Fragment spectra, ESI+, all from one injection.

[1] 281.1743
> 60 %: 116.0496 | 25–60 %: 67.0549 [C5H7+] 79.0547 [C6H7+] 81.0704 [C6H9+] 91.0546 [C7H7+] 93.0702 [C7H9+] 105.0701 [C8H9+] 211.0274 281.1740 [C16H25O4+ (precursor)] | 5–25 %: 55.0551 [C4H7+] 57.0343 [C3H5O+] 69.0706 [C5H9+] 81.0340 [C5H5O+] 83.0496 [C5H7O+] 84.9601 89.0389 [C7H5+] 95.0495 [C6H7O+] 95.0857 [C7H11+] 98.9755 107.0857 [C8H11+] 117.0532 119.0856 [C9H11+] 129.0698 [C10H9+] 147.1166 [C11H15+] 171.1167 [C13H15+] 193.0169 229.0379 253.0369
ID: Ion formula C16H25O4+; adduct and structure open. CE 27.5.

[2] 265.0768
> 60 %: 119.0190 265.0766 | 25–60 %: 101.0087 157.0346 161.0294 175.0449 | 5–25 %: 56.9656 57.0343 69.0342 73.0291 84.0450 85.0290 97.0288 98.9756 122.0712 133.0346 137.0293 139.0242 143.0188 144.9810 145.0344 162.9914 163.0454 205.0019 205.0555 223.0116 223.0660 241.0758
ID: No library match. No formula scored well. Mass differences fit C2H2O to 223.0660, C5H8O4 to 133.0346, C6H10O4 to 119.0190. Fragments with one fitting formula: 122.0712 C6H8N3+, 84.0450 C4H6NO+. CE 27.5.

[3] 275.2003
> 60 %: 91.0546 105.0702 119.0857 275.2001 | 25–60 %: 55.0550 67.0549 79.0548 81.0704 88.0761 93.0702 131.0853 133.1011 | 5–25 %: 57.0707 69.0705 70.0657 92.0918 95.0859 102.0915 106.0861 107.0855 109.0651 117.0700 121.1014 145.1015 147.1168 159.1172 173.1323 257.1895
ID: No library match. No formula scored well. Mass differences fit H2O to 257.1895. Fragments with one fitting formula: 173.1323 C13H17+, 159.1172 C12H15+, 147.1168 C11H15+, 145.1015 C11H13+, 133.1011 C10H13+, 131.0853 C10H11+, 121.1014 C9H13+, 119.0857 C9H11+, 117.0700 C9H9+, 109.0651 C7H9O+, 107.0855 C8H11+, 105.0702 C8H9+, 95.0859 C7H11+, 93.0702 C7H9+, 91.0546 C7H7+, 81.0704 C6H9+, 79.0548 C6H7+, 70.0657 C4H8N+, 69.0705 C5H9+, 67.0549 C5H7+. CE 27.5.

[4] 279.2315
> 60 %: 67.0549 [C5H7+] 81.0704 [C6H9+] 95.0859 [C7H11+] | 25–60 %: 109.1015 [C8H13+] 149.0232 | 5–25 %: 55.0551 [C4H7+] 69.0705 [C5H9+] 79.0548 [C6H7+] 93.0702 [C7H9+] 121.1011 [C9H13+] 123.1167 [C9H15+] 219.0572 279.2312 [C18H31O2+ (precursor)] | ≤ 5 %: 57.0706 [C4H9+] 83.0859 [C6H11+] 92.0918 107.0857 [C8H11+]
ID: A weak lead: FA 18:2;O, C18H32O3, [M+H-H2O]+. CE 27.5.

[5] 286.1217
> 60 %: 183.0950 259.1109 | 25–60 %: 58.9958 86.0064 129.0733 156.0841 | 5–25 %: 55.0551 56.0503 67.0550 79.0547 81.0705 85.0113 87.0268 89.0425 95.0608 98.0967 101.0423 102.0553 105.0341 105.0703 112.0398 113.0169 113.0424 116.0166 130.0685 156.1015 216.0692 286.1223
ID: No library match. Ranked ion formulas (unconfirmed): C12H20N3O3S+ 0.56. If right, neutral C12H19N3O3S, [M+H]+. Assuming C12H20N3O3S+: fragments: 259.1109 C11H19N2O3S+, 216.0692 C9H14NO3S+, 183.0950 C9H15N2S+, 156.1015 C8H14NO2+, 156.0841 C8H14NS+, 130.0685 C6H12NS+, 129.0733 C7H13S+, 116.0166 C4H6NOS+, 113.0424 C6H9S+, 113.0169 C4H5N2S+, 112.0398 C5H6NO2+, 105.0703 C8H9+, 105.0341 C7H5O+, 102.0553 C4H8NO2+, 101.0423 C5H9S+, 98.0967 C6H12N+, 95.0608 C5H7N2+, 89.0425 C4H9S+, 87.0268 C4H7S+, 86.0064 C3H4NS+, 85.0113 C4H5S+, 81.0705 C6H9+, 79.0547 C6H7+, 67.0550 C5H7+, 58.9958 C2H3S+, 56.0503 C3H6N+, 55.0551 C4H7+. Mass differences fit HCN to 259.1109. CE 27.5.

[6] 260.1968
> 60 %: 84.0813 [C5H10N+] | 5–25 %: 84.0449 [C4H6NO+] 86.0969 [C5H12N+] 129.1021 [C6H13N2O+] 130.0498 [C5H8NO3+] 147.0762 [C5H11N2O3+] 260.1970 [C12H26N3O3+ (precursor)] | ≤ 5 %: 98.9756 130.0862 [C6H12NO2+] 147.1126 [C6H15N2O2+] 243.1701 [C12H23N2O3+]
ID: Likely H-Lys-Leu-OH, CC(C)CC(NC(=O)C(N)CCCCN)C(=O)O or a close isomer (C12H25N3O3, [M+H]+). Likely class: Carboxylic acids and derivatives. CE 27.5.
Candidates for C12H25N3O3 [M+H]+, with the chance of each: Lysyl-Isoleucine, CCC(C)C(NC(=O)C(N)CCCCN)C(=O)O (0.09) | isoleucyl-lysine, CCC(C)C(N)C(=O)NC(CCCCN)C(=O)O (0.05) | H-Lys-Leu-OH, CC(C)CC(NC(=O)C(N)CCCCN)C(=O)O (0.05) | 6-amino-2-(2-aminohexanoylamino)hexanoic acid, CCCCC(N)C(=O)NC(CCCCN)C(=O)O (0.03) | not listed (0.78)

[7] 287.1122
> 60 %: 105.0338 [C7H5O+] | 25–60 %: 69.0342 [C4H5O+] | 5–25 %: 83.0496 [C5H7O+] 85.0289 [C4H5O2+] 95.0495 [C6H7O+] 111.0443 [C6H7O2+] 129.0545 [C6H9O3+] 147.0650 [C6H11O4+] | ≤ 5 %: 53.0394 [C4H5+] 251.0915 [C13H15O5+]
ID: [M+H]+ of C13H18O7; best candidate, uncertain: 2,3,4,5,6-pentahydroxyhexyl benzoate, O=C(OCC(O)C(O)C(O)C(O)CO)c1ccccc1. Likely class: Benzene and substituted derivatives. CE 27.5.
Candidates for C13H18O7 [M+H]+, with the chance of each: 2,3,4,5,6-pentahydroxyhexyl benzoate, O=C(OCC(O)C(O)C(O)C(O)CO)c1ccccc1 (0.65) | [(2R,3S,4R,5R)-1,3,4,5,6-pentahydroxyhexan-2-yl] benzoate, O=C(OC(CO)C(O)C(O)C(O)CO)c1ccccc1 (0.07) | [(2S,3S,4R,5R)-1,2,4,5,6-pentahydroxyhexan-3-yl] benzoate, O=C(OC(C(O)CO)C(O)C(O)CO)c1ccccc1 (0.06) | not listed (0.22)

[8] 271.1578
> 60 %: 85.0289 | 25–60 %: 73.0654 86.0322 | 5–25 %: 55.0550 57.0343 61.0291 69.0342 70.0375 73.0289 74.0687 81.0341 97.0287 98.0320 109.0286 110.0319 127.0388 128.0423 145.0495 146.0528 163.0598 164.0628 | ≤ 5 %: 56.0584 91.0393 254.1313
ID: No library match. No formula scored well. Fragments with one fitting formula: 81.0341 C5H5O+, 73.0654 C4H9O+, 69.0342 C4H5O+, 61.0291 C2H5O2+. CE 27.5.

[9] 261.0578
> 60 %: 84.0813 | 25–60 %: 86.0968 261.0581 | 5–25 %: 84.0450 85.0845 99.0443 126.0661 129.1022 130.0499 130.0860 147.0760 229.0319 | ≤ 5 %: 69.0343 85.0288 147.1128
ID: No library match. No formula scored well. Fragments with one fitting formula: 130.0499 C5H8NO3+, 126.0661 C5H8N3O+, 99.0443 C5H7O2+. CE 27.5.

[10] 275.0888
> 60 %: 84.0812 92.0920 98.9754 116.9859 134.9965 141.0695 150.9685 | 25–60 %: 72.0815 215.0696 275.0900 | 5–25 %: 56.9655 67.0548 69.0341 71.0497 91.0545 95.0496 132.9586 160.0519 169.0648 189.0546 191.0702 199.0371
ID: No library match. No formula scored well. Fragments with one fitting formula: 95.0496 C6H7O+, 91.0545 C7H7+, 84.0812 C5H10N+, 72.0815 C4H10N+, 71.0497 C4H7O+, 69.0341 C4H5O+, 67.0548 C5H7+. CE 27.5.

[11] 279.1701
> 60 %: 86.0969 [C5H12N+] 120.0808 [C8H10N+] | 25–60 %: 149.0232 [C8H5O3+] | 5–25 %: 103.0545 [C8H7+] 166.0860 [C9H12NO2+] 279.1702 [C15H23N2O3+ (precursor)]
ID: [M+H]+ of C15H22N2O3; a weak lead is H-Ile-Phe, CCC(C)C(N)C(=O)NC(Cc1ccccc1)C(=O)O or something close to it. Likely class: Carboxylic acids and derivatives. CE 27.5.
Candidates for C15H22N2O3 [M+H]+, with the chance of each: H-Leu-Phe-OH, CC(C)CC(N)C(=O)NC(Cc1ccccc1)C(=O)O (0.12) | H-Phe-Leu-OH, CC(C)CC(NC(=O)C(N)Cc1ccccc1)C(=O)O (0.06) | H-Ile-Phe, CCC(C)C(N)C(=O)NC(Cc1ccccc1)C(=O)O (0.05) | Phenylalanylisoleucine, CCC(C)C(NC(=O)C(N)Cc1ccccc1)C(=O)O (0.03) | not listed (0.74)

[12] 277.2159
> 60 %: 79.0547 [C6H7+] 93.0702 [C7H9+] | 25–60 %: 67.0549 [C5H7+] 81.0703 [C6H9+] 91.0546 [C7H7+] 107.0858 [C8H11+] | 5–25 %: 55.0550 [C4H7+] 69.0705 [C5H9+] 92.0900 95.0494 [C6H7O+] 95.0858 [C7H11+] 105.0701 [C8H9+] 109.1013 [C8H13+] 119.0857 [C9H11+] 121.1012 [C9H13+] 133.1009 [C10H13+] 135.1166 [C10H15+] 149.1321 [C11H17+] 277.2160 [C18H29O2+ (precursor)] | ≤ 5 %: 53.0393 [C4H5+] 83.0859 [C6H11+]
ID: Likely the lipid FA 18:3;O (C18H30O3, [M+H-H2O]+). CE 27.5.

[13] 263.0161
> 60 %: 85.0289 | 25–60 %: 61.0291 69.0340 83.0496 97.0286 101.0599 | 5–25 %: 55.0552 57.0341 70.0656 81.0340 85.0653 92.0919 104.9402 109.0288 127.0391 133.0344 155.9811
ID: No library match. No formula scored well. Fragments with one fitting formula: 127.0391 C6H7O3+, 109.0288 C6H5O2+, 97.0286 C5H5O2+, 85.0289 C4H5O2+, 81.0340 C5H5O+, 69.0340 C4H5O+, 61.0291 C2H5O2+, 57.0341 C3H5O+. CE 27.5.

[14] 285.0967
> 60 %: 85.0289 [C4H5O2+] | 25–60 %: 69.0342 [C4H5O+] 79.0548 [C6H7+] 123.0441 [C7H7O2+] | 5–25 %: 57.0343 [C3H5O+] 61.0292 [C2H5O2+] 81.0340 [C5H5O+] 97.0288 [C5H5O2+] 105.0337 [C7H5O+] 109.0286 [C6H5O2+] 127.0390 [C6H7O3+] 145.0496 [C6H9O4+] | ≤ 5 %: 73.0290 [C3H5O2+] 87.0446 [C4H7O2+] 91.0394 [C3H7O3+] 163.0598 [C6H11O5+]
ID: Likely Benzoyl-beta-D-glucoside, O=C(OC1OC(CO)C(O)C(O)C1O)c1ccccc1 or a close isomer (C13H16O7, [M+H]+). CE 27.5.
Candidates for C13H16O7 [M+H]+, with the chance of each: Benzoyl-beta-D-glucoside, O=C(OC1OC(CO)C(O)C(O)C1O)c1ccccc1 (0.72) | not listed (0.28)

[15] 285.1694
> 60 %: 57.0343 [C3H5O+] 81.0340 [C5H5O+] 85.0289 [C4H5O2+] 91.0546 [C7H7+] 285.1692 [C15H25O5+ (precursor)] | 25–60 %: 55.0551 [C4H7+] 67.0549 [C5H7+] 79.0548 [C6H7+] 81.0704 [C6H9+] 83.0497 [C5H7O+] 83.0861 [C6H11+] 93.0703 [C7H9+] 95.0495 [C6H7O+] 105.0702 [C8H9+] 119.0856 [C9H11+] 193.1221 [C12H17O2+] 211.1327 [C12H19O3+] | 5–25 %: 71.0497 [C4H7O+] 95.0859 [C7H11+] 107.0859 [C8H11+] 111.0808 [C7H11O+] 121.1012 [C9H13+] 129.0699 [C10H9+] 131.0856 [C10H11+] 133.1012 [C10H13+] 147.1164 [C11H15+] 157.1010 [C12H13+] 175.1118 [C12H15O+]
ID: Likely formula C15H24O5 ([M+H]+, ion C15H25O5+). CE 27.5.
Candidates for C15H24O5 [M+H]+, with the chance of each: O=C(CCCCCCCc1ccco1)OCC(O)CO (in silico) (0.11) | CCC=CCC1C(=O)CCC1CC(=O)OCC(O)CO (0.10) | not listed (0.79)

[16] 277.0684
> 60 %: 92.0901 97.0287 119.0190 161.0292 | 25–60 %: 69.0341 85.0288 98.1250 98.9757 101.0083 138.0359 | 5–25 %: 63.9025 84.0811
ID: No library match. No formula scored well. Fragments with one fitting formula: 97.0287 C5H5O2+, 85.0288 C4H5O2+, 84.0811 C5H10N+, 69.0341 C4H5O+. CE 27.5.

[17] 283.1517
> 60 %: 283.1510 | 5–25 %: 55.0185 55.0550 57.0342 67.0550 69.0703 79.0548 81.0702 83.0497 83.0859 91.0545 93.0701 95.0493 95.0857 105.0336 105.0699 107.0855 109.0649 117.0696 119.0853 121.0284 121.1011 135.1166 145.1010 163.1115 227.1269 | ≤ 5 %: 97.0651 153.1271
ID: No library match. Ranked ion formulas (unconfirmed): C13H24NaO5+ 0.21. Fragments with one fitting formula: 145.1010 C11H13+, 121.1011 C9H13+, 119.0853 C9H11+, 117.0696 C9H9+, 107.0855 C8H11+, 105.0699 C8H9+, 97.0651 C6H9O+, 95.0857 C7H11+, 93.0701 C7H9+, 91.0545 C7H7+, 83.0859 C6H11+, 83.0497 C5H7O+, 81.0702 C6H9+, 79.0548 C6H7+, 69.0703 C5H9+, 57.0342 C3H5O+, 55.0185 C3H3O+. CE 27.5.

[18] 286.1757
> 60 %: 106.0654 [C7H8N+] 110.0715 [C5H8N3+] 124.0393 [C6H6NO2+] 124.0756 [C7H10NO+] | 25–60 %: 286.1754 [C13H24N3O4+ (precursor)] | 5–25 %: 61.0292 [C2H5O2+] 69.0341 [C4H5O+] 70.0658 [C4H8N+] 71.0498 [C4H7O+] 72.0813 [C4H10N+] 81.0703 [C6H9+] 83.0608 [C4H7N2+] 85.0289 [C4H5O2+] 95.0607 [C5H7N2+] 96.0448 [C5H6NO+] 97.0287 [C5H5O2+] 112.0759 116.0706 [C5H10NO2+] 156.0763 [C6H10N3O2+] 163.1228 [C10H15N2+] 208.1442 [C11H18N3O+] 254.1497 [C12H20N3O3+] | ≤ 5 %: 81.0340 [C5H5O+] 165.0739 190.1336 [C11H16N3+]
ID: Ion formula probably C13H24N3O4+. CE 27.5.

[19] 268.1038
> 60 %: 136.0617 [C5H6N5+ protonated adenine] | 5–25 %: 268.1035 [C10H14N5O4+ (precursor)]
ID: Likely Adenosine, Nc1ncnc2c1ncn2C1OC(CO)C(O)C1O (C10H13N5O4, [M+H]+). CE 27.5.
Candidates for C10H13N5O4 [M+H]+, with the chance of each: Adenosine, Nc1ncnc2c1ncn2C1OC(CO)C(O)C1O (0.84) | not listed (0.16)

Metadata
Species named by the depositors: Prunus persica
Acquired on: Q Exactive
Project: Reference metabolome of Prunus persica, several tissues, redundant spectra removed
